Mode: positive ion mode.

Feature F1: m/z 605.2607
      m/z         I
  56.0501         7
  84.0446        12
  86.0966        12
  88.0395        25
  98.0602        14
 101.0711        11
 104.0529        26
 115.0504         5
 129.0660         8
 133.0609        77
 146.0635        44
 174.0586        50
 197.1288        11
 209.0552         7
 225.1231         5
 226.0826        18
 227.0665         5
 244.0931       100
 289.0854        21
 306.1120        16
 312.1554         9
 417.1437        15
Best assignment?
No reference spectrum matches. No confident formula. By mass alone: 129.0660 C5H9N2O2+, 101.0711 C4H9N2O+, 98.0602 C5H8NO+, 88.0395 C3H6NO2+, 86.0966 C5H12N+, 84.0446 C4H6NO+, 56.0501 C3H6N+. Retention time: 5.1 min.

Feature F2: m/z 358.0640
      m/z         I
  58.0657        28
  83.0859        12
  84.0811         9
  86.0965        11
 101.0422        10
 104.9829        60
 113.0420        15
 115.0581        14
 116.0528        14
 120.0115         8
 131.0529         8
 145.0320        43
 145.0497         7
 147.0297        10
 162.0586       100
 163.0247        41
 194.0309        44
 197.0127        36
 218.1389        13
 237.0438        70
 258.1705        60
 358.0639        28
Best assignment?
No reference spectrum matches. No confident formula. By mass alone: 145.0497 C6H9O4+, 86.0965 C5H12N+, 84.0811 C5H10N+, 83.0859 C6H11+, 58.0657 C3H8N+. Retention time: 5.2 min.

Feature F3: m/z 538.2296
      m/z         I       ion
 137.0600       100 C8H9O2+
 149.0597         6 C9H9O2+
 161.0600        20 C10H9O2+
 175.0757        31 C11H11O2+
 187.0755         8 C12H11O2+
 193.0864         6 C11H13O3+
 205.0866         4 C12H13O3+
 251.1075        11 C17H15O2+
 279.1021        14 C18H15O3+
 291.1024         5 C19H15O3+
 311.1284        35 C19H19O4+
 323.1290        11
 341.1390        10 C20H21O5+
What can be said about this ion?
Tentatively COc1cc(C2Oc3c(OC)cc(C=CCO)cc3C2COC2OC(CO)C(O)C(O)C2O)ccc1O or a related isomer (C26H32O11, [M+NH4]+). Class: 2-arylbenzofuran flavonoids. Retention time: 5.3 min.
Ranked candidates for C26H32O11 [M+NH4]+: Dehydrodiconiferyl alcohol 4-O-beta-D-glucopyranoside, COc1cc(C2Oc3c(OC)cc(C=CCO)cc3C2CO)ccc1OC1OC(CO)C(O)C(O)C1O (0.30); COc1cc(C2Oc3c(OC)cc(C=CCO)cc3C2COC2OC(CO)C(O)C(O)C2O)ccc1O (0.05); COc1cc(C2Oc3c(OC)cc(C=CCOC4OC(CO)C(O)C(O)C4O)cc3C2CO)ccc1O (0.05); something else (0.60)

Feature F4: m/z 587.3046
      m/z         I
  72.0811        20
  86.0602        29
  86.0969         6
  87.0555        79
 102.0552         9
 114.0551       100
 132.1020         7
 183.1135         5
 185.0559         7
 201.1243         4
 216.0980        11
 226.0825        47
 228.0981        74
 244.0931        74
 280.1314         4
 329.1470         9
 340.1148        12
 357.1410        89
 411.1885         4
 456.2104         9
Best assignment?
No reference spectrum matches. No confident formula. By mass alone: 132.1020 C6H14NO2+, 114.0551 C5H8NO2+, 102.0552 C4H8NO2+, 87.0555 C3H7N2O+, 86.0969 C5H12N+, 86.0602 C4H8NO+, 72.0811 C4H10N+. Retention time: 5.2 min.

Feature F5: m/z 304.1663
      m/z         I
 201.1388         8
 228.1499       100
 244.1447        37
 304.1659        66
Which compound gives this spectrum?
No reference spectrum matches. Ranked ion formulas (unconfirmed): C16H22N3O3+ 0.82. The first would be C16H21N3O3 as [M+H]+. If C16H22N3O3+: main product ions: 244.1447 C14H18N3O+, 228.1499 C14H18N3+, 201.1388 C13H17N2+. Precursor loses C2H4O2 to 244.1447. Retention time: 5.3 min.

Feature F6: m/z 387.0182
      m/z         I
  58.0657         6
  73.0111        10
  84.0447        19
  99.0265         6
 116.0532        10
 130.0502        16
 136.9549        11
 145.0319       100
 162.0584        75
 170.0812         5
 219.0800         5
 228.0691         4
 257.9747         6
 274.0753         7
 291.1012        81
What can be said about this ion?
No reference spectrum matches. No confident formula. By mass alone: 130.0502 C5H8NO3+, 84.0447 C4H6NO+, 58.0657 C3H8N+. Often a marker: 84.0447 (glutamate or glutamine fragment); isomers are possible. Retention time: 5.0 min.

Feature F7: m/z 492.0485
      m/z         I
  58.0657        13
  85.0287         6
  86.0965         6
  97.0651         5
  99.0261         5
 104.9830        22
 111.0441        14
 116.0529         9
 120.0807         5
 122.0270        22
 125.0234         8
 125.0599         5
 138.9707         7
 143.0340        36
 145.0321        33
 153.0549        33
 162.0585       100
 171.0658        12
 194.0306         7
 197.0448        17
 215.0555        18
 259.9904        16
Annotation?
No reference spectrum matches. Ranked ion formulas (unconfirmed): C14H22NO14S2+ 0.09. By mass alone: 171.0658 C8H11O4+, 153.0549 C8H9O3+, 143.0340 C6H7O4+, 125.0599 C7H9O2+, 125.0234 C6H5O3+, 120.0807 C8H10N+, 111.0441 C6H7O2+, 86.0965 C5H12N+, 85.0287 C4H5O2+, 58.0657 C3H8N+. Retention time: 5.1 min.

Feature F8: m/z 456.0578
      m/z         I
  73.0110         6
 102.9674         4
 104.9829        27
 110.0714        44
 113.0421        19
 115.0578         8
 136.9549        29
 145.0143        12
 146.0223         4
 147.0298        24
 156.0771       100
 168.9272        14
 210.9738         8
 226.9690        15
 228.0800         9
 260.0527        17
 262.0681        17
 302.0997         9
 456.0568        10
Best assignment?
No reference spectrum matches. No confident formula. By mass alone: 156.0771 C6H10N3O2+, 110.0714 C5H8N3+. Often a marker: 110.0714 (histidine immonium); isomers are possible. Retention time: 5.4 min.

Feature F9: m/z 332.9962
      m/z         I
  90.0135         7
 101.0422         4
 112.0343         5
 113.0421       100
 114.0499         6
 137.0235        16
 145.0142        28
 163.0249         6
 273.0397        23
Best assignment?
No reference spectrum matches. Ranked ion formulas (unconfirmed): C9H9N4O6S2+ 0.71. The first would be C9H8N4O6S2 as [M+H]+. If C9H9N4O6S2+: assigned ions: 137.0235 C7H5O3+, 113.0421 C6H9S+. Retention time: 5.2 min.

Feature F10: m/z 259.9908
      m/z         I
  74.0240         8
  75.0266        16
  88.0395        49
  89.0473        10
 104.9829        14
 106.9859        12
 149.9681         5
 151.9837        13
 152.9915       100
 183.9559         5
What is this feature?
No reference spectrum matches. No confident formula. Retention time: 5.4 min.

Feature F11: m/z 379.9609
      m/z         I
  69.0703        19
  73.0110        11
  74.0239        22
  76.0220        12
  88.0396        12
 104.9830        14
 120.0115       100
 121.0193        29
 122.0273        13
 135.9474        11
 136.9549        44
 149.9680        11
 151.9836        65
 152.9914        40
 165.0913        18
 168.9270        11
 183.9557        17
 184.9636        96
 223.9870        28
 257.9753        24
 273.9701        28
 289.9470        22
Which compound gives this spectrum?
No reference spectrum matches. No confident formula. By mass alone: 88.0396 C3H6NO2+, 74.0239 C2H4NO2+, 69.0703 C5H9+. Retention time: 5.2 min.

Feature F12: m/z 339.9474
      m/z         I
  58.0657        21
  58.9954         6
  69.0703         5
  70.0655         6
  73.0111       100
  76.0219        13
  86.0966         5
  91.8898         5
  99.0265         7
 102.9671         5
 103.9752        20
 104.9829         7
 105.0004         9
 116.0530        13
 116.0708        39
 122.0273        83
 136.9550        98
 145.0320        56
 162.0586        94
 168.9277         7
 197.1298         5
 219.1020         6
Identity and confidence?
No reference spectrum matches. No confident formula. By mass alone: 116.0708 C5H10NO2+, 86.0966 C5H12N+, 70.0655 C4H8N+, 69.0703 C5H9+, 58.0657 C3H8N+. Retention time: 5.0 min.

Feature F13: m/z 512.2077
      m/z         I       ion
  76.0219        15 C2H6NS+
  83.0496         5  C5H7O+
 116.0166         8 C4H6NOS+
 130.0505         5 C5H8NO3+
 142.0327         5 C6H8NOS+
 144.0123         6 C5H6NO2S+
 145.0616         6 C5H9N2O3+
 155.0825         9 C7H11N2O2+
 159.1176         5 C12H15+
 162.0221        28 C5H8NO3S+
 163.1121        30 C11H15O+
 165.0372         7 C9H9OS+
 179.0487        21
 203.0484        10
 205.1230        20 C13H17O2+
 227.0486         4
 233.0595        13
 237.0948         7 C13H17O2S+
 245.0598        21
 365.1536       100 C18H25N2O4S+
 437.1737        10 C21H29N2O6S+ (C2H5NO2 lost)
 512.2074         8 C23H34N3O8S+ precursor
What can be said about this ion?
Likely formula C23H33N3O8S ([M+H]+, ion C23H34N3O8S+). Class: Carboxylic acids and derivatives. Retention time: 5.3 min.
Ranked candidates for C23H33N3O8S [M+H]+: CCCC(SCC(NC(=O)CCC(N)C(=O)O)C(=O)NCC(=O)O)C1(C)OC(=O)C2=C1CCC=C2 (0.15); CC(C)(C)c1ccc(C(CC(=O)O)SCC(NC(=O)CCC(N)C(=O)O)C(=O)NCC(=O)O)cc1 (in silico) (0.05); something else (0.80)

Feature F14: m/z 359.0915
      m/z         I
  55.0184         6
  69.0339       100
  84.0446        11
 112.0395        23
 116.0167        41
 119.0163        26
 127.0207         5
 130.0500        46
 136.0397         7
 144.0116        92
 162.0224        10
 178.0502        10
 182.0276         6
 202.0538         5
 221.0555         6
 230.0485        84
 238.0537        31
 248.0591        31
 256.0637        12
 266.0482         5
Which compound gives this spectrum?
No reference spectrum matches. Ranked ion formulas (unconfirmed): C14H19N2O7S+ 0.86. The first would be C14H18N2O7S as [M+H]+. If C14H19N2O7S+: main product ions: 266.0482 C12H12NO4S+, 256.0637 C11H14NO4S+, 248.0591 C9H14NO5S+, 238.0537 C11H12NO3S+, 230.0485 C9H12NO4S+, 221.0555 C10H9N2O4+, 202.0538 C8H12NO3S+, 182.0276 C8H8NO2S+, 178.0502 C9H8NO3+, 162.0224 C5H8NO3S+, 144.0116 C5H6NO2S+, 136.0397 C7H6NO2+, 130.0500 C5H8NO3+, 127.0207 C6H7OS+, 119.0163 C4H7O2S+, 116.0167 C4H6NOS+, 112.0395 C5H6NO2+, 84.0446 C4H6NO+, 69.0339 C4H5O+, 55.0184 C3H3O+. Precursor loses C5H7NO3 to 230.0485. Retention time: 5.0 min.

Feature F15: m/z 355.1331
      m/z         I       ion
  55.0183         6  C3H3O+
  69.0339        68  C4H5O+
  70.0656         9  C4H8N+
  84.0447        11 C4H6NO+
 108.0809        58 C7H10N+
 112.0396        13 C5H6NO2+
 112.0873         8
 113.0422         8  C6H9S+
 116.0167        22 C4H6NOS+
 119.0161        20 C4H7O2S+
 130.0500        38 C5H8NO3+
 144.0116        61 C5H6NO2S+
 166.0691         7 C9H12NS+
 178.0681         7 C10H12NS+
 223.0903        61 C11H15N2OS+
 230.0485        37 C9H12NO4S+
 248.0584        13 C9H14NO5S+
 251.0850        14 C12H15N2O2S+
 267.0805        10 C12H15N2O3S+ (C4H8O2 lost)
 281.0958       100 C13H17N2O3S+ (C3H6O2 lost)
 337.1227        21 C16H21N2O4S+ (H2O lost)
 355.1331        77 C16H23N2O5S+ precursor
Which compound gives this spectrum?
Likely formula C16H22N2O5S ([M+H]+, ion C16H23N2O5S+). Retention time: 5.1 min.

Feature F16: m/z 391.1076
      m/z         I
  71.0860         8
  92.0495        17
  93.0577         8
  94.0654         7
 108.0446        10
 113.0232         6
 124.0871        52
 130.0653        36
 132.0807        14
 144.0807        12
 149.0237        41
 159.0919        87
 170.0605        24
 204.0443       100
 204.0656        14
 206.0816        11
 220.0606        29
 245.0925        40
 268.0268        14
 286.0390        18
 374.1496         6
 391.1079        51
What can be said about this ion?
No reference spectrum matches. Ranked ion formulas (unconfirmed): C17H19N4O5S+ 0.79. The first would be C17H18N4O5S as [M+H]+. If C17H19N4O5S+: fragments: 220.0606 C11H10NO4+, 206.0816 C11H12NO3+, 204.0656 C11H10NO3+, 159.0919 C10H11N2+, 149.0237 C8H5O3+, 144.0807 C10H10N+, 132.0807 C9H10N+, 130.0653 C9H8N+, 124.0871 C6H10N3+, 113.0232 C5H5O3+, 108.0446 C6H6NO+, 94.0654 C6H8N+, 92.0495 C6H6N+, 71.0860 C5H11+. Retention time: 5.2 min.

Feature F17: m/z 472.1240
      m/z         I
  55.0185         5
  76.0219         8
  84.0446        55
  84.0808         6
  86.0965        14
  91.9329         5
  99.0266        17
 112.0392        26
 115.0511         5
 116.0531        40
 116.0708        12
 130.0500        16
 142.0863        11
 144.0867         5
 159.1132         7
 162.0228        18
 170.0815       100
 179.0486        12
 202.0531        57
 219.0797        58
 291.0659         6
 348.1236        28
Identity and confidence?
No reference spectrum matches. No confident formula. By mass alone: 170.0815 C8H12NO3+, 159.1132 C7H15N2O2+, 142.0863 C7H12NO2+, 130.0500 C5H8NO3+, 116.0708 C5H10NO2+, 112.0392 C5H6NO2+, 86.0965 C5H12N+, 84.0808 C5H10N+, 84.0446 C4H6NO+, 55.0185 C3H3O+. Often a marker: 84.0446 (glutamate or glutamine fragment); isomers are possible. Retention time: 5.0 min.

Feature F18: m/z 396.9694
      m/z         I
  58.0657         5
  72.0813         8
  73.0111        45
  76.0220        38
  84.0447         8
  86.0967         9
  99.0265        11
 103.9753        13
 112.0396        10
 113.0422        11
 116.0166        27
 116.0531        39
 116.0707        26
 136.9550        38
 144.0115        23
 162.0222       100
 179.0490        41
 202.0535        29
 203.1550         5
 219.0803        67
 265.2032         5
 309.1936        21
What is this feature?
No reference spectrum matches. No confident formula. By mass alone: 116.0707 C5H10NO2+, 112.0396 C5H6NO2+, 86.0967 C5H12N+, 84.0447 C4H6NO+, 72.0813 C4H10N+. Retention time: 5.4 min.

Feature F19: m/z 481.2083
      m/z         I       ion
 102.0554         7 C4H8NO2+
 120.0810        44 C8H10N+
 146.0604        13 C9H8NO+
 159.0920        24 C10H11N2+
 186.0916        12 C12H12NO+
 187.0870         4 C11H11N2O+
 188.0708       100 C11H10NO2+
 204.1029         4 C12H14NO2+
 205.0975        45 C11H13N2O2+
 231.1134        29 C13H15N2O2+
 249.1237        34 C13H17N2O3+
 259.1093         6
 277.1201         6
Which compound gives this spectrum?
Tentatively NC(Cc1ccccc1)C(=O)NC(CCC(=O)O)C(=O)NC(Cc1c[nH]c2ccccc12)C(=O)O or a related isomer (C25H28N4O6, [M+H]+). Retention time: 5.3 min.
Ranked candidates for C25H28N4O6 [M+H]+: NC(Cc1ccccc1)C(=O)NC(CCC(=O)O)C(=O)NC(Cc1c[nH]c2ccccc12)C(=O)O (0.40); NC(CCC(=O)O)C(=O)NC(Cc1ccccc1)C(=O)NC(Cc1c[nH]c2ccccc12)C(=O)O (0.06); something else (0.54)

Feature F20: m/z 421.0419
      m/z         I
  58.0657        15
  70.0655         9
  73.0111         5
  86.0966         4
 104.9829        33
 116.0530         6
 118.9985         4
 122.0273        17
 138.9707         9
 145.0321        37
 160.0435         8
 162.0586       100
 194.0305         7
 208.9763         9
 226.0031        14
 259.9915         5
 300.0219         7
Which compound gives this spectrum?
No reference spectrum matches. No confident formula. By mass alone: 70.0655 C4H8N+, 58.0657 C3H8N+. Retention time: 5.4 min.

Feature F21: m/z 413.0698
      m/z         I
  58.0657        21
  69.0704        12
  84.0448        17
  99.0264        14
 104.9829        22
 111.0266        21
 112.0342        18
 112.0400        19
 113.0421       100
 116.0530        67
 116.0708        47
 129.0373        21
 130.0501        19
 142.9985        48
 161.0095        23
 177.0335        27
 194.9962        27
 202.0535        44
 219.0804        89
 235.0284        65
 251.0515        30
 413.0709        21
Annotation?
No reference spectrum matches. No confident formula. By mass alone: 130.0501 C5H8NO3+, 116.0708 C5H10NO2+, 112.0400 C5H6NO2+, 84.0448 C4H6NO+, 69.0704 C5H9+, 58.0657 C3H8N+. Often a marker: 84.0448 (glutamate or glutamine fragment); isomers are possible. Retention time: 5.4 min.

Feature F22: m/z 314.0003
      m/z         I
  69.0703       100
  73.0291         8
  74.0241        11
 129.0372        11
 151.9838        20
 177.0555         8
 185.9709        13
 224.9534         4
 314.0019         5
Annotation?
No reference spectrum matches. Ranked ion formulas (unconfirmed): C11H9ClN3O4S+ 0.29; C8H12NO8S2+ 0.22. By mass alone: 74.0241 C2H4NO2+, 73.0291 C3H5O2+, 69.0703 C5H9+. Retention time: 5.1 min.

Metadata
Instrument: Q Exactive
Sample: method: reverse phase C18, positive ESI, Q Exactive; extract: methanol-water 1:1; material: Onions
Project: Burger ingredients common human diet
MassIVE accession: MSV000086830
